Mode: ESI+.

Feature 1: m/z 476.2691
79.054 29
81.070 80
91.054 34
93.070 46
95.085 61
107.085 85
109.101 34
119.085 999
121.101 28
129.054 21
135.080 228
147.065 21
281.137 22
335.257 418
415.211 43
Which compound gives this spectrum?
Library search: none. Formula: undetermined. By mass alone: 135.080 C9H11O+, 119.085 C9H11+, 107.085 C8H11+, 95.085 C7H11+, 81.070 C6H9+. tR 4.8 min.

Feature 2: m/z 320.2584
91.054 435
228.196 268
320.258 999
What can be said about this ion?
C20H34NO2+; most likely C20H34NO2 as [M]+. No structure assigned. (p = 0.85). tR 3.6 min.
Possible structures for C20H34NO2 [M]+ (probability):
  C[N+](C)(CCCCCCCCCCC(=O)O)Cc1ccccc1 (in silico), p=14%
  other, p=86%
Assigned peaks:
  91.054 C7H7+
  228.196 C13H26NO2+
  320.258 C20H34NO2+ (precursor)

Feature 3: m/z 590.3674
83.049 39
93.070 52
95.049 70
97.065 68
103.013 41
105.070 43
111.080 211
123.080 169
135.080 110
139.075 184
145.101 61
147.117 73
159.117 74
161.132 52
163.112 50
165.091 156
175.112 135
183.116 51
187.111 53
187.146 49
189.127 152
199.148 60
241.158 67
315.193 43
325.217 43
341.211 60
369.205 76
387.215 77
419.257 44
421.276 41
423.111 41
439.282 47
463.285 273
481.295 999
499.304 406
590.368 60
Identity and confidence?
[M+NH4]+ of C33H48O8; best candidate, uncertain: CCC(=O)OC(C)(C)C=CC(=O)C(C)(O)C1C(O)CC2(C)C3CC=C4C(CC(O)C(=O)C4(C)C)C3(C)C(=O)CC12C. (p = 0.61). tR 4.4 min.
Possible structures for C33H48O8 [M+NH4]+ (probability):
  CCC(=O)OC(C)(C)C=CC(=O)C(C)(O)C1C(O)CC2(C)C3CC=C4C(CC(O)C(=O)C4(C)C)C3(C)C(=O)CC12C, p=61%
  other, p=39%
Assigned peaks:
  93.070 C7H9+
  95.049 C6H7O+
  97.065 C6H9O+
  105.070 C8H9+
  111.080 C7H11O+
  123.080 C8H11O+
  135.080 C9H11O+
  139.075 C8H11O2+
  145.101 C11H13+
  147.117 C11H15+
  159.117 C12H15+
  161.132 C12H17+
  163.112 C11H15O+
  165.091 C10H13O2+
  175.112 C12H15O+
  183.116 C14H15+
  187.111 C13H15O+
  189.127 C13H17O+
  199.148 C15H19+
  241.158 C17H21O+
  325.217 C22H29O2+
  341.211 C22H29O3+
  369.205 C23H29O4+
  387.215 C23H31O5+
  439.282 C28H39O4+
  463.285 C30H39O4+
  481.295 C30H41O5+
  499.304 C30H43O6+
  590.368 C33H52NO8+ (precursor)

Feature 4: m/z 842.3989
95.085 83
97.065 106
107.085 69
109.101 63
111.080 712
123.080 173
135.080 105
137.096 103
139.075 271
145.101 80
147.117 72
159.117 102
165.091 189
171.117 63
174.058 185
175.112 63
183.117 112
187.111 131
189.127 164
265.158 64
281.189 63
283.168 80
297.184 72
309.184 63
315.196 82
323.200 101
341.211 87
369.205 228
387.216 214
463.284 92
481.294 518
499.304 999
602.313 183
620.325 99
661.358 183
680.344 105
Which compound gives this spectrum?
Best ion formula, uncertain: C41H64NO15S+. (p = 0.69). tR 3.0 min.
Assigned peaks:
  95.085 C7H11+
  97.065 C6H9O+
  107.085 C8H11+
  109.101 C8H13+
  111.080 C7H11O+
  123.080 C8H11O+
  135.080 C9H11O+
  137.096 C9H13O+
  139.075 C8H11O2+
  145.101 C11H13+
  147.117 C11H15+
  159.117 C12H15+
  165.091 C10H13O2+
  171.117 C13H15+
  174.058 C7H12NO2S+
  175.112 C12H15O+
  183.117 C14H15+
  187.111 C13H15O+
  189.127 C13H17O+
  265.158 C19H21O+
  281.189 C20H25O+
  283.168 C19H23O2+
  297.184 C20H25O2+
  309.184 C21H25O2+
  315.196 C20H27O3+
  323.200 C22H27O2+
  341.211 C22H29O3+
  369.205 C23H29O4+
  387.216 C23H31O5+
  463.284 C30H39O4+
  481.294 C30H41O5+
  499.304 C30H43O6+
  602.313 C33H48NO7S+

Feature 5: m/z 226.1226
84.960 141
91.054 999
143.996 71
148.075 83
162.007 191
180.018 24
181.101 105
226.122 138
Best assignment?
Best ion formula, uncertain: C15H16NO+. (p = 0.82). tR 4.4 min.
Assigned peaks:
  91.054 C7H7+
  148.075 C9H10NO+
  181.101 C14H13+
  226.122 C15H16NO+ (precursor)

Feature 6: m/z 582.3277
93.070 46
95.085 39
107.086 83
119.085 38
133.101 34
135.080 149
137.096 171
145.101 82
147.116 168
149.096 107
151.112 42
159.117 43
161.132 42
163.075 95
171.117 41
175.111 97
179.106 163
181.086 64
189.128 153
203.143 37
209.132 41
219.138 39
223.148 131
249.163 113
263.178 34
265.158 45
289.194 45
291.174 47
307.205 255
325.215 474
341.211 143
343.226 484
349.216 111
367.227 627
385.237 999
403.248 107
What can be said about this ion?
[M+NH4]+ of C30H44O10; a weak lead is CC(=O)C1C(O)CC2(C)C3CC=C4C(CC(OC5OC(CO)C(O)C(O)C5O)C(=O)C4(C)C)C3(C)C(=O)CC12C or something close to it. Class: Steroids and steroid derivatives. (p = 0.51). tR 3.0 min.
Possible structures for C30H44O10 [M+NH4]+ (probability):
  CC(=O)C1C(O)CC2(C)C3CC=C4C(CC(OC5OC(CO)C(O)C(O)C5O)C(=O)C4(C)C)C3(C)C(=O)CC12C, p=39%
  other, p=61%
Assigned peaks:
  93.070 C7H9+
  107.086 C8H11+
  135.080 C9H11O+
  137.096 C9H13O+
  145.101 C11H13+
  147.116 C11H15+
  149.096 C10H13O+
  151.112 C10H15O+
  159.117 C12H15+
  161.132 C12H17+
  163.075 C10H11O2+
  171.117 C13H15+
  175.111 C12H15O+
  179.106 C11H15O2+
  181.086 C10H13O3+
  189.128 C13H17O+
  209.132 C16H17+
  223.148 C17H19+
  249.163 C19H21+
  265.158 C19H21O+
  289.194 C22H25+
  291.174 C21H23O+
  307.205 C22H27O+
  325.215 C22H29O2+
  341.211 C22H29O3+
  343.226 C22H31O3+
  385.237 C24H33O4+
  403.248 C24H35O5+

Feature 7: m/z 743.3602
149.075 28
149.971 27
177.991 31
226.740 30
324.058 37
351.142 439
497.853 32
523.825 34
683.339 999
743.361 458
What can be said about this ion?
Likely Cucurbitacin B 2-O-beta-D-glucoside, CC(=O)OC(C)(C)C=CC(=O)C(C)(O)C1C(O)CC2(C)C3CC=C4C(CC(OC5OC(CO)C(O)C(O)C5O)C(=O)C4(C)C)C3(C)C(=O)CC12C or a close isomer (C38H56O13, [M+Na]+). Class: Steroids and steroid derivatives. (p = 0.78). tR 3.7 min.
Possible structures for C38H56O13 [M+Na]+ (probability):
  Cucurbitacin B 2-O-beta-D-glucoside, CC(=O)OC(C)(C)C=CC(=O)C(C)(O)C1C(O)CC2(C)C3CC=C4C(CC(OC5OC(CO)C(O)C(O)C5O)C(=O)C4(C)C)C3(C)C(=O)CC12C, p=18%
  CC(=O)OC1CC2(C)C3CC=C4C(CC(OC5OC(CO)C(O)C(O)C5O)C(=O)C4(C)C)C3(C)C(=O)CC2(C)C1C(C)(O)C(=O)C=CC(C)(C)O (in silico), p=4%
  CC(=O)OC(C)(C)C=CC(=O)C(C)(O)C1C(OC2OC(CO)C(O)C(O)C2O)CC2(C)C3CC=C4C(CC(O)C(=O)C4(C)C)C3(C)C(=O)CC12C, p=3%
  other, p=75%
Assigned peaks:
  351.142 C16H24NaO7+
  683.339 C36H52NaO11+
  743.361 C38H56NaO13+ (precursor)

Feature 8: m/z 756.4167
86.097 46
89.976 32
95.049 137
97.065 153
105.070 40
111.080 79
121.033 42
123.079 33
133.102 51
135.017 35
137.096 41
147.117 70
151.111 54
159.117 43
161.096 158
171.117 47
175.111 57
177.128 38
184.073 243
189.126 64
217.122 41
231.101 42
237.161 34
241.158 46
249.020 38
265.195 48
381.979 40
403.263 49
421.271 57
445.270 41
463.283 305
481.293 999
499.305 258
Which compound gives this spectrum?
Best ion formula, uncertain: C38H62NO14+. tR 3.7 min.

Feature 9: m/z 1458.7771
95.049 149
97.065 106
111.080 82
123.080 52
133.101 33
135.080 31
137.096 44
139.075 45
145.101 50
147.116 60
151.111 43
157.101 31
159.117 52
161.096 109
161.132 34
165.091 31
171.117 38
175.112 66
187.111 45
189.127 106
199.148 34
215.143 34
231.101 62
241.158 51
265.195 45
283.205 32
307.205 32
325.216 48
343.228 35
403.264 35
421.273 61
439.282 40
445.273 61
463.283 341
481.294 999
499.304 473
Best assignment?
[2M+NH4]+ of C38H56O13; a weak lead is Cucurbitacin B 2-O-beta-D-glucoside, CC(=O)OC(C)(C)C=CC(=O)C(C)(O)C1C(O)CC2(C)C3CC=C4C(CC(OC5OC(CO)C(O)C(O)C5O)C(=O)C4(C)C)C3(C)C(=O)CC12C or something close to it. Class: Steroids and steroid derivatives. Another ion of the same compound would help confirm this. (p = 0.69). tR 3.7 min.
Assigned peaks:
  95.049 C6H7O+
  97.065 C6H9O+
  111.080 C7H11O+
  123.080 C8H11O+
  137.096 C9H13O+
  139.075 C8H11O2+
  145.101 C11H13+
  147.116 C11H15+
  151.111 C10H15O+
  159.117 C12H15+
  161.096 C11H13O+
  175.112 C12H15O+
  187.111 C13H15O+
  189.127 C13H17O+
  231.101 C14H15O3+
  241.158 C17H21O+
  265.195 C20H25+
  325.216 C22H29O2+
  421.273 C28H37O3+
  439.282 C28H39O4+
  445.273 C30H37O3+
  463.283 C30H39O4+
  481.294 C30H41O5+
  499.304 C30H43O6+

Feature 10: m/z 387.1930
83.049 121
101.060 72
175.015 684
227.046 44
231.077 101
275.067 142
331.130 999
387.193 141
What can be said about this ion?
Best ion formula, uncertain: C21H27N2O5+. (p = 0.75). tR 4.7 min.
Assigned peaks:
  83.049 C5H7O+
  101.060 C5H9O2+
  275.067 C13H11N2O5+
  331.130 C17H19N2O5+
  387.193 C21H27N2O5+ (precursor)

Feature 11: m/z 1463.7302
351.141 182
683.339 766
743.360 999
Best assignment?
Best ion formula, uncertain: C76H112NaO26+. Some main peaks are unassigned, so the spectrum may be mixed. tR 3.7 min.

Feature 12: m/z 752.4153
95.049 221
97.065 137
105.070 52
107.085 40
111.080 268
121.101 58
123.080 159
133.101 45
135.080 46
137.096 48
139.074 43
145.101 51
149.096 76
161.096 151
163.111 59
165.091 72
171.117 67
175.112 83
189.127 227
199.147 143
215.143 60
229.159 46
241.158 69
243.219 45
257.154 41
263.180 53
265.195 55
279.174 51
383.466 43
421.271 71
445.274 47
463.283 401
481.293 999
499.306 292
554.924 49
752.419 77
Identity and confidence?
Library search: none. Candidate ion formulas, none certain: C46H58NO8+ (97% of fragment height). By mass alone: 171.117 C13H15+, 165.091 C10H13O2+, 145.101 C11H13+, 123.080 C8H11O+, 121.101 C9H13+, 111.080 C7H11O+, 105.070 C8H9+, 97.065 C6H9O+, 95.049 C6H7O+. tR 3.7 min.

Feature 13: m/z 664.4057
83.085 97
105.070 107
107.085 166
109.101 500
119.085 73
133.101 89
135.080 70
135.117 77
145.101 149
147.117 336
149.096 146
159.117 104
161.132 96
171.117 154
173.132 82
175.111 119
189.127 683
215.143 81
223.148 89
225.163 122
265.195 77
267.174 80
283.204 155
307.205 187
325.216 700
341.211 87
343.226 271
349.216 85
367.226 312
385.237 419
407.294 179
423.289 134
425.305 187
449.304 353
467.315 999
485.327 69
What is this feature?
C36H58NO10+; most likely C36H54O10 as [M+NH4]+. No structure assigned. Class: Steroids and steroid derivatives. (p = 0.89). tR 4.2 min.
Possible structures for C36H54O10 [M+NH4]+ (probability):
  CC(C)=CC1CC(C)(O)C2C(CC3(C)C4CC=C5C(CC(OC6OC(CO)C(O)C(O)C6O)C(=O)C5(C)C)C4(C)C(=O)CC23C)O1 (in silico), p=12%
  other, p=88%
Assigned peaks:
  83.085 C6H11+
  105.070 C8H9+
  107.085 C8H11+
  109.101 C8H13+
  119.085 C9H11+
  133.101 C10H13+
  135.080 C9H11O+
  135.117 C10H15+
  145.101 C11H13+
  147.117 C11H15+
  149.096 C10H13O+
  159.117 C12H15+
  161.132 C12H17+
  171.117 C13H15+
  173.132 C13H17+
  175.111 C12H15O+
  189.127 C13H17O+
  215.143 C15H19O+
  223.148 C17H19+
  225.163 C17H21+
  265.195 C20H25+
  267.174 C19H23O+
  283.204 C20H27O+
  307.205 C22H27O+
  325.216 C22H29O2+
  341.211 C22H29O3+
  343.226 C22H31O3+
  349.216 C24H29O2+
  367.226 C24H31O3+
  385.237 C24H33O4+
  407.294 C28H39O2+
  423.289 C28H39O3+
  425.305 C28H41O3+
  467.315 C30H43O4+
  485.327 C30H45O5+

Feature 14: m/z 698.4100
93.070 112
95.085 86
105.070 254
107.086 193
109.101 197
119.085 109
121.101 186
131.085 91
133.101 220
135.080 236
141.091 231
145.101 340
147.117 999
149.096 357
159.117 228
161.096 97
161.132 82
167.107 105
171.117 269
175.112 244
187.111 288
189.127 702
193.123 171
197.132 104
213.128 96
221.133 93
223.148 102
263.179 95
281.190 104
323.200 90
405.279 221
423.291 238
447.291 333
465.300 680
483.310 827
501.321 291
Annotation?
[M+NH4]+ of C36H56O12; a weak lead is CC(C)(O)CCC(=O)C(C)(O)C1C(O)CC2(C)C3CC=C4C(CC(OC5OC(CO)C(O)C(O)C5O)C(=O)C4(C)C)C3(C)C(=O)CC12C or something close to it. (p = 0.51). tR 3.0 min.
Possible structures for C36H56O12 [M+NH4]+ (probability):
  CC(C)(O)CCC(=O)C(C)(O)C1C(O)CC2(C)C3CC=C4C(CC(OC5OC(CO)C(O)C(O)C5O)C(=O)C4(C)C)C3(C)C(=O)CC12C, p=12%
  CC1(C)C(=O)C(OC2OC(CO)C(O)C(O)C2O)CC2C1=CCC1C2(C)C(=O)CC2(C)C(C3(C)OC(C(C)(C)O)CC3O)C(O)CC12C, p=3%
  other, p=85%
Assigned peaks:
  93.070 C7H9+
  95.085 C7H11+
  105.070 C8H9+
  107.086 C8H11+
  109.101 C8H13+
  119.085 C9H11+
  121.101 C9H13+
  131.085 C10H11+
  133.101 C10H13+
  135.080 C9H11O+
  141.091 C8H13O2+
  145.101 C11H13+
  147.117 C11H15+
  149.096 C10H13O+
  159.117 C12H15+
  161.096 C11H13O+
  161.132 C12H17+
  167.107 C10H15O2+
  171.117 C13H15+
  175.112 C12H15O+
  187.111 C13H15O+
  189.127 C13H17O+
  193.123 C12H17O2+
  197.132 C15H17+
  213.128 C15H17O+
  221.133 C17H17+
  223.148 C17H19+
  263.179 C20H23+
  281.190 C20H25O+
  323.200 C22H27O2+
  501.321 C30H45O6+

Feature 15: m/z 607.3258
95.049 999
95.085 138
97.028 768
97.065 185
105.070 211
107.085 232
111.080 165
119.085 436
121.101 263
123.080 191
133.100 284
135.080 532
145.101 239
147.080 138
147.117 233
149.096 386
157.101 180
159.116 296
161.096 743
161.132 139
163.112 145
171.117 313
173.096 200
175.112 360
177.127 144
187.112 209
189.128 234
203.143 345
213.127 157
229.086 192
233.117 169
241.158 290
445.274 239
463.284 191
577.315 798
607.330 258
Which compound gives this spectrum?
Best ion formula, uncertain: C36H47O8+. Another ion of the same compound would help confirm this. (p = 0.89). tR 3.5 min.
Assigned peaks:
  95.049 C6H7O+
  95.085 C7H11+
  97.028 C5H5O2+
  97.065 C6H9O+
  105.070 C8H9+
  107.085 C8H11+
  111.080 C7H11O+
  119.085 C9H11+
  121.101 C9H13+
  123.080 C8H11O+
  133.100 C10H13+
  135.080 C9H11O+
  145.101 C11H13+
  147.080 C10H11O+
  147.117 C11H15+
  149.096 C10H13O+
  157.101 C12H13+
  159.116 C12H15+
  161.096 C11H13O+
  161.132 C12H17+
  163.112 C11H15O+
  171.117 C13H15+
  173.096 C12H13O+
  175.112 C12H15O+
  177.127 C12H17O+
  187.112 C13H15O+
  189.128 C13H17O+
  203.143 C14H19O+
  213.127 C15H17O+
  229.086 C14H13O3+
  233.117 C14H17O3+
  241.158 C17H21O+
  445.274 C30H37O3+
  463.284 C30H39O4+
  577.315 C35H45O7+
  607.330 C36H47O8+ (precursor)

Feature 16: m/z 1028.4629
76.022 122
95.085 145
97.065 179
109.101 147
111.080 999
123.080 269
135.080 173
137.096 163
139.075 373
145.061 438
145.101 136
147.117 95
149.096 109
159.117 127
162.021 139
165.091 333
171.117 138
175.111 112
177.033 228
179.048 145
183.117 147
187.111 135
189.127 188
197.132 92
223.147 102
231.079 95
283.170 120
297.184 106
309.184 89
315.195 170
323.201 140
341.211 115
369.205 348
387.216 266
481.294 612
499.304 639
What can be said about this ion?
C48H74N3O19S+; most likely C48H73N3O19S as [M+H]+. No structure assigned. Class: Steroids and steroid derivatives. (p = 0.73). tR 3.0 min.
Assigned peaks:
  76.022 C2H6NS+
  95.085 C7H11+
  97.065 C6H9O+
  109.101 C8H13+
  111.080 C7H11O+
  123.080 C8H11O+
  135.080 C9H11O+
  137.096 C9H13O+
  139.075 C8H11O2+
  145.061 C5H9N2O3+
  145.101 C11H13+
  147.117 C11H15+
  149.096 C10H13O+
  159.117 C12H15+
  162.021 C5H8NO3S+
  165.091 C10H13O2+
  171.117 C13H15+
  175.111 C12H15O+
  183.117 C14H15+
  187.111 C13H15O+
  189.127 C13H17O+
  197.132 C15H17+
  231.079 C9H15N2O3S+
  283.170 C19H23O2+
  315.195 C20H27O3+
  323.201 C22H27O2+

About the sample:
Organism or sample type: Cucumis melo and Bacillus subtilis
Acquired on: Q Exactive
Preparation in this study: Root extracts from bacterized melon seeds after 5 days, analysed by LC-MS/MS on a Q Exactive.
Setting: root position: extremo
Time: 5 days
Genotype: pps knockout
Material: seed root
Dataset: Bacterized roots 3
